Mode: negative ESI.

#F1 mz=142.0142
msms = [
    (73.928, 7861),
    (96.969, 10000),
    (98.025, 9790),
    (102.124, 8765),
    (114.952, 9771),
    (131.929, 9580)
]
Reads as inorganic or metal-containing ion. (p = 0.65). Retention 24 s. Energy setting: 40.

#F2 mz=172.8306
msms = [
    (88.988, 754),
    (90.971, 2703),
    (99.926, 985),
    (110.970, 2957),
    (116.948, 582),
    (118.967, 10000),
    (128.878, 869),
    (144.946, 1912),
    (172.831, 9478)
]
Reads as inorganic or metal-containing ion. (p = 0.65) The spectrum may be mixed. Retention 37 s. Energy setting: 40.

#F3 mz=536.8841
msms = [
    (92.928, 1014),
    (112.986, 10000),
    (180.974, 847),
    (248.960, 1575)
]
Reads as inorganic or metal-containing ion. (p = 0.80). Retention 40 s. Energy setting: 40.

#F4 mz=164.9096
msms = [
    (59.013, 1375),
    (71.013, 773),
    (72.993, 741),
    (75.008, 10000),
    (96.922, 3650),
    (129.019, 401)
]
Unassigned. The spectrum may be mixed. Retention 43 s. Energy setting: 40.

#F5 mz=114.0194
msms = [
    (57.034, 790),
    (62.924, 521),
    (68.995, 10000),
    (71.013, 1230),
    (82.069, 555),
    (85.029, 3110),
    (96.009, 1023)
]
Tentative composition C4H4NO3-. Much of the strong signal is not assigned to this ion. Retention 45 s. Energy setting: 40.

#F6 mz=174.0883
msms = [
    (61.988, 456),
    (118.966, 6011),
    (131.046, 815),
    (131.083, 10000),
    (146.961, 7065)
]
[M-H]- of C6H13N3O3; best candidate, uncertain: Citrulline, NC(=O)NCCCC(N)C(=O)O. Much of the strong signal is not assigned to this ion. Retention 51 s. Energy setting: 40.

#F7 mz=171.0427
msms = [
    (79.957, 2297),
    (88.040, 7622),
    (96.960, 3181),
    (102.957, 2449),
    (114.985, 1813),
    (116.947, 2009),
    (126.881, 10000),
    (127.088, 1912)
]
No confident match or formula. Retention 52 s. Energy setting: 40.

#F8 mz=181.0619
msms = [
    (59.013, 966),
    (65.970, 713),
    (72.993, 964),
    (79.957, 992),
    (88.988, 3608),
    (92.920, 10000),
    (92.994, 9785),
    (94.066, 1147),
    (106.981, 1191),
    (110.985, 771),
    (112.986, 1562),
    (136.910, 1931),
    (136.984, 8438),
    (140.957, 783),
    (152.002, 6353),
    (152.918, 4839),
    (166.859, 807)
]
No confident match or formula. Retention 55 s. Energy setting: 40.

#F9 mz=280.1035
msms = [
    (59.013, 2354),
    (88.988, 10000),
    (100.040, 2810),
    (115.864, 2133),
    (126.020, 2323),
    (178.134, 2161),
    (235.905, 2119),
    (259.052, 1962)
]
Mass differences fit C6H12O6 to 100.040. Ranked ion formulas (unconfirmed): C10H18NO8- 0.75. If C10H18NO8-: peaks explained: 126.020 C5H4NO3-, 100.040 C4H6NO2-, 88.988 C2HO4-, 59.013 C2H3O2-. Retention 63 s. Energy setting: 40.

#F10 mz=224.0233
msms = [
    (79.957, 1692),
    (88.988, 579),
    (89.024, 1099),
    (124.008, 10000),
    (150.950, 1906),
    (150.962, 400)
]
Ranked ion formulas (unconfirmed): C6H10NO6S- 0.88. If right, neutral C6H11NO6S, [M-H]-. If C6H10NO6S-: fragment formulas: 124.008 C2H6NO3S-, 89.024 C3H5O3-, 88.988 C2HO4-. Retention 77 s. Energy setting: 40.

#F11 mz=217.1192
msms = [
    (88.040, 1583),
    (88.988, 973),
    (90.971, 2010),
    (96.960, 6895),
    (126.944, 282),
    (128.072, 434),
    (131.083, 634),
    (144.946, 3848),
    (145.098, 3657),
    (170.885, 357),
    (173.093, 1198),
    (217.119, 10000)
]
Tentative composition C9H17N2O4-. Retention 81 s. Energy setting: 40.

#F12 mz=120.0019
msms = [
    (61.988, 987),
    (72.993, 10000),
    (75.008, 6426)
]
[M-H]- of C3H4O5; best candidate, uncertain: Tartronic acid, O=C(O)C(O)C(=O)O. What was isolated is the M+1 isotope of that ion. (p = 0.63). Retention 82 s. Energy setting: 40.

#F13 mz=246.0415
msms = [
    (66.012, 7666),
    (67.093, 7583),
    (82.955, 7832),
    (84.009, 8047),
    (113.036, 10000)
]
Tentative composition C7H13NNaO5S-. Another ion of the same compound would help confirm this. Much of the strong signal is not assigned to this ion. Retention 82 s. Energy setting: 40.

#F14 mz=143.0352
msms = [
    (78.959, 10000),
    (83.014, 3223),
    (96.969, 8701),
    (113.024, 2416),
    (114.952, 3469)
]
Composition C6H7O4-; not identified further. Much of the strong signal is not assigned to this ion. Retention 88 s. Energy setting: 40.

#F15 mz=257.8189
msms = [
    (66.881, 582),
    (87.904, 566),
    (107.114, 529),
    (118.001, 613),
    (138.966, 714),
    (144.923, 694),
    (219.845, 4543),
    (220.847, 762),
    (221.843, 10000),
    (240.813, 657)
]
Reads as inorganic or metal-containing ion. (p = 0.80). Retention 90 s. Energy setting: 40.

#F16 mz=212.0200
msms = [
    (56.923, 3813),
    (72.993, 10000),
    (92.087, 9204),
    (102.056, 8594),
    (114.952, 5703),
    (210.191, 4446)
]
Tentative composition C8H6NO6-. Much of the strong signal is not assigned to this ion. Retention 98 s. Energy setting: 40.

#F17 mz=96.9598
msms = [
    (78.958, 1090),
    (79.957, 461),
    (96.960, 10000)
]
Tentative composition HO4S-. Possibly formed in the source. Retention 122 s. Energy setting: 40.

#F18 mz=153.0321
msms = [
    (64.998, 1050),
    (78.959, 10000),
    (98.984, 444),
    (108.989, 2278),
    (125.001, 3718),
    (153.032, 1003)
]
Mass differences fit C2H4 to 125.001. Ranked ion formulas (unconfirmed): C4H10O4P- 0.80. If right, neutral C4H11O4P, [M-H]-. If C4H10O4P-: peaks explained: 125.001 C2H6O4P-, 78.959 O3P-. The spectrum may be mixed. Retention 125 s. Energy setting: 40.

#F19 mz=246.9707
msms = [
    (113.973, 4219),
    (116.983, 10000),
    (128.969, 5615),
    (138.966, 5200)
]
Reads as inorganic or metal-containing ion. (p = 0.65). Retention 162 s. Energy setting: 40.

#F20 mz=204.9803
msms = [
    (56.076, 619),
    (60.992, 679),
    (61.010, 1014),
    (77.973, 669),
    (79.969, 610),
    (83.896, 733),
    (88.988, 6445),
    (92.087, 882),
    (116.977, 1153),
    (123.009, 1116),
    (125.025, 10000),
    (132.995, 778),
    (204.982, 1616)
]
Mass differences fit SO3 to 125.025. Retention 204 s. Energy setting: 40.

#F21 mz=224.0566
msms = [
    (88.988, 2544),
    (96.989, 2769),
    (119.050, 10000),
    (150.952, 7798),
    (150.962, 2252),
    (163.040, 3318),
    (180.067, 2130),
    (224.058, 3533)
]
Tentative composition C10H10NO5-. (p = 0.68). Retention 206 s. Energy setting: 40.
Peak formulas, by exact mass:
- m/z 88.988 C2HO4-
- m/z 119.050 C8H7O-
- m/z 163.040 C9H7O3-
- m/z 180.067 C9H10NO3-
- m/z 224.058 C10H10NO5- precursor

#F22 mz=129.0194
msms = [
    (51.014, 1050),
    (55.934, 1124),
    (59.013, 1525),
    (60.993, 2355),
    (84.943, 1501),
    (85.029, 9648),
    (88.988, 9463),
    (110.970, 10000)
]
Ion C5H5O4-, likely [M-H]- of C5H6O4; structure open. (p = 0.92) The spectrum may be mixed. Retention 215 s. Energy setting: 40.
Peak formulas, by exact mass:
- m/z 59.013 C2H3O2-
- m/z 60.993 CHO3-
- m/z 85.029 C4H5O2-
- m/z 88.988 C2HO4-

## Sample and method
Sample origin: Canis lupus familiaris
MS platform: Thermo Q Exactive Orbitrap
Run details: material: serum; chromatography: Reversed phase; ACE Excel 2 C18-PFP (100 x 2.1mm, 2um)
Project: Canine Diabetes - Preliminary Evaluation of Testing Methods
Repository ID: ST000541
